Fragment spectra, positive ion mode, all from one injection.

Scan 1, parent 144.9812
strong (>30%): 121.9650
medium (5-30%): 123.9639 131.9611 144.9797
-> Reads as inorganic or metal-containing ion. Elutes at 601 s.

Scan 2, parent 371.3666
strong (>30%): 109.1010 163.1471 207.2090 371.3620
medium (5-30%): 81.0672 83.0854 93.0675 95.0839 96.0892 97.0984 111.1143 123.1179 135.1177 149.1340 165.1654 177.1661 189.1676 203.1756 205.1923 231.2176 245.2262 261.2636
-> Fragments with one fitting formula: 163.1471 C12H19+, 109.1010 C8H13+, 83.0854 C6H11+. Tentative formulas, best first: C27H47+ (30% of fragment height). Elutes at 571 s.

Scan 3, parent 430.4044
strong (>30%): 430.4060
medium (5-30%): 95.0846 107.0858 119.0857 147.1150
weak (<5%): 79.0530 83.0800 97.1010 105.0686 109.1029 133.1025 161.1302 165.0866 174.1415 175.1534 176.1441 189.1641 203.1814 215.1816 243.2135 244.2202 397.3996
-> Peaks explained: 119.0857 C9H11+, 107.0858 C8H11+. Tentative composition C29H52NO+. Elutes at 572 s.

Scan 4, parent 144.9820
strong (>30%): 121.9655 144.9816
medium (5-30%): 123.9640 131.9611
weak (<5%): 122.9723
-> Reads as inorganic or metal-containing ion. Elutes at 576 s.

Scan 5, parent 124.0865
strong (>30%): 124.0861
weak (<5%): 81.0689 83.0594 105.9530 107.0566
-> The ion is C6H10N3+. Elutes at 592 s.

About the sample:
Organism: Homo sapiens
Mass spectrometer: maXis
Clinical group: healthy
Method: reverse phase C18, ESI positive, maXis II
Material: feces
Extract: methanol-water (1:1)
Data set: twin study
Repository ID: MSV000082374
